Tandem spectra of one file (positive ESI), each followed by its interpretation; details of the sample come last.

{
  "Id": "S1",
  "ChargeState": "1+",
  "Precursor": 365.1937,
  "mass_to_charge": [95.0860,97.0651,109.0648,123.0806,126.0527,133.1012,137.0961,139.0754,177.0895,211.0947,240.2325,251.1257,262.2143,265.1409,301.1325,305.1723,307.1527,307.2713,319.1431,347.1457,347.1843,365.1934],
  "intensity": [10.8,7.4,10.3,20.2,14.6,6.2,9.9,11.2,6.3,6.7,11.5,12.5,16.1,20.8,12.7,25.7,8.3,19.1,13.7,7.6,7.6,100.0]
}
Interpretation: Ion formula probably C18H30NaO6+. Estimated probability 0.78. Eluted at 8.8 min.
Structure candidates for C18H30O6 [M+Na]+, most likely first: C=C(CCC(O)COC(C)=O)C(C)(C)CCC(=O)C(C)OC(C)=O (in silico), p=4% | CC(=O)OC1CC2(C)C(OC(C)=O)C(C)(O)CCC2C(C)(C)C1O, p=3% | C=C(CCC(COC(C)=O)OC(C)=O)C(C)(C)CCC(=O)C(C)O (in silico), p=3% | something else, p=90%
Assigned peaks: 365.1934: C18H30NaO6+ (precursor) | 347.1843: C18H28NaO5+ (loss of H2O) | 307.1527: C15H24NaO5+ (loss of C3H6O) | 305.1723: C16H26NaO4+ (loss of C2H4O2) | 265.1409: C13H22NaO4+ | 251.1257: C12H20NaO4+ | 211.0947: C9H16NaO4+ | 177.0895: C9H14NaO2+ | 139.0754: C8H11O2+ | 133.1012: C10H13+ | 109.0648: C7H9O+ | 97.0651: C6H9O+ | 95.0860: C7H11+

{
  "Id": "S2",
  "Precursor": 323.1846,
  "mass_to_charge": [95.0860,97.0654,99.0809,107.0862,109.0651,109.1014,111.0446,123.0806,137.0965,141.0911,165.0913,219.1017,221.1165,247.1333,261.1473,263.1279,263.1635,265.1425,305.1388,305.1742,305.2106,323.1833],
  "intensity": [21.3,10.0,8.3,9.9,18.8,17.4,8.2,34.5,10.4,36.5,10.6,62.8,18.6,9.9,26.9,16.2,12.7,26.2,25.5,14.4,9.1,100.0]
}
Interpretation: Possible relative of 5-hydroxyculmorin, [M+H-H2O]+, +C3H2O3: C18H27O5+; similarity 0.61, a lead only. Ranked ion formulas (unconfirmed): C18H27O5+ (79% of fragment height). The first would be C18H26O5 as [M+H]+. Under C18H27O5+: peaks explained: 305.1742 C18H25O4+, 263.1635 C16H23O3+, 263.1279 C15H19O4+, 247.1333 C15H19O3+, 221.1165 C13H17O3+, 219.1017 C13H15O3+, 165.0913 C10H13O2+, 141.0911 C8H13O2+, 111.0446 C6H7O2+, 109.1014 C8H13+, 109.0651 C7H9O+, 107.0862 C8H11+, 99.0809 C6H11O+, 97.0654 C6H9O+, 95.0860 C7H11+. Precursor loses H2O to 305.1742, C2H4O2 to 263.1635. Eluted at 8.8 min.

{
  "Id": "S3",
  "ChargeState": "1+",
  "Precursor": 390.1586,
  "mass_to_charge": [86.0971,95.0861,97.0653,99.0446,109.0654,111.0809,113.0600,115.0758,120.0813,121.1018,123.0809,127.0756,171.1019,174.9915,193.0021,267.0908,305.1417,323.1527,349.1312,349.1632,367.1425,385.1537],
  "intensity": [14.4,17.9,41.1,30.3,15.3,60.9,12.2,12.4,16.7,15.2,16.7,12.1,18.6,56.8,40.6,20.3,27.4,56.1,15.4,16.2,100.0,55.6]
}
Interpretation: Low-mass fragments fit 120.0813 C8H10N+, 97.0653 C6H9O+, 95.0861 C7H11+, 86.0971 C5H12N+. Possible markers: 120.0813 (phenylalanine immonium). Eluted at 8.9 min.

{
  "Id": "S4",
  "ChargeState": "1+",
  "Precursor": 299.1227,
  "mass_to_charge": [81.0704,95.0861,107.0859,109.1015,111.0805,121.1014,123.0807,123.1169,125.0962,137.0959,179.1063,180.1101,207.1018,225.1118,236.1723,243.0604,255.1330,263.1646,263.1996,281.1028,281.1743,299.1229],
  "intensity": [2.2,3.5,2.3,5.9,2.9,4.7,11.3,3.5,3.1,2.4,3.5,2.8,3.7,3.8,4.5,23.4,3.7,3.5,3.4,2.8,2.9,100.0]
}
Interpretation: Ranked ion formulas (unconfirmed): C13H19N2O6+ (73% of fragment height). Precursor loses CO2 to 255.1330, C4H8 to 243.0604. Low-mass fragments fit 109.1015 C8H13+, 107.0859 C8H11+, 95.0861 C7H11+, 81.0704 C6H9+. Eluted at 8.9 min.

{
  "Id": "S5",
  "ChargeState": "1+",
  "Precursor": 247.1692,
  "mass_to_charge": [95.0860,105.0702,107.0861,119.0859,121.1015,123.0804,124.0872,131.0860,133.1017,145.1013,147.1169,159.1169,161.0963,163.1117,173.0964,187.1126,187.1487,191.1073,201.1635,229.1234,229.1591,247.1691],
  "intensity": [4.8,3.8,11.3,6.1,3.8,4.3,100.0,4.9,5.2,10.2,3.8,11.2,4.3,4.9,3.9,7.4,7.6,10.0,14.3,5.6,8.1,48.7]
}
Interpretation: Ion formula probably C16H23O2+. This ion alone may not settle the call. Eluted at 8.9 min.

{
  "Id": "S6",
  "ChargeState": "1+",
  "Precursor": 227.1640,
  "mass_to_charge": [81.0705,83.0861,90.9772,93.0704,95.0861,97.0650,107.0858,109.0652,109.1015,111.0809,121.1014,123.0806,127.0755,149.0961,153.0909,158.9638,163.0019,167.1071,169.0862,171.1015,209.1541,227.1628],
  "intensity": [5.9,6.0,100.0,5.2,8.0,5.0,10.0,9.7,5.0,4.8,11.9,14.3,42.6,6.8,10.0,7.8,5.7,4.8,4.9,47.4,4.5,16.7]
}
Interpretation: C13H23O3+; most likely C13H22O3 as [M+H]+. No structure assigned. Estimated probability 0.86. Eluted at 8.8 min.
Assigned peaks: 227.1628: C13H23O3+ (precursor) | 209.1541: C13H21O2+ (loss of H2O) | 171.1015: C9H15O3+ (loss of C4H8) | 169.0862: C9H13O3+ (loss of C4H10) | 167.1071: C10H15O2+ (loss of C3H8O) | 153.0909: C9H13O2+ (loss of C4H10O) | 149.0961: C10H13O+ (loss of C3H10O2) | 127.0755: C7H11O2+ | 111.0809: C7H11O+ | 109.1015: C8H13+ | 109.0652: C7H9O+ | 107.0858: C8H11+ | 97.0650: C6H9O+ | 95.0861: C7H11+ | 93.0704: C7H9+ | 83.0861: C6H11+ | 81.0705: C6H9+

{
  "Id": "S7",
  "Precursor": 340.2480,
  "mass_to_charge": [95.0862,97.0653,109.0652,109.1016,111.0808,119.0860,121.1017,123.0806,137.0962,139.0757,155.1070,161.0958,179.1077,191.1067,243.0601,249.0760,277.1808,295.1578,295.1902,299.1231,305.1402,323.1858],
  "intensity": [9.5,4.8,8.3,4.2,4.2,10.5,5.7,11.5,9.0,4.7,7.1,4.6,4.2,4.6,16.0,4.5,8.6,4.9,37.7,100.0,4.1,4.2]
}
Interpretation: C19H34NO4+; most likely C19H30O4 as [M+NH4]+. No structure assigned. Much of the strong signal is not assigned to this ion. Eluted at 8.9 min.

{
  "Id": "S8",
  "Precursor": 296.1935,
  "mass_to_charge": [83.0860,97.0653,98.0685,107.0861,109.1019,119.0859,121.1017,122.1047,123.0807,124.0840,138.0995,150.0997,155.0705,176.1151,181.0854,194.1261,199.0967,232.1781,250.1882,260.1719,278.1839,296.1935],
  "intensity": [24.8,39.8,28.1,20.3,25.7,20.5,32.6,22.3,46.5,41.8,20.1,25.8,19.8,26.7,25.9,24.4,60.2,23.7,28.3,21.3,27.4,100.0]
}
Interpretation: Precursor loses H2O to 278.1839, 2 H2O to 260.1719, CH2O2 to 250.1882, CH2O2 + H2O to 232.1781. Low-mass fragments fit 109.1019 C8H13+, 83.0860 C6H11+. Eluted at 8.9 min.

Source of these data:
Instrument: Q Exactive
Run type: blank
Method: IODA acquisition, positive mode
Study: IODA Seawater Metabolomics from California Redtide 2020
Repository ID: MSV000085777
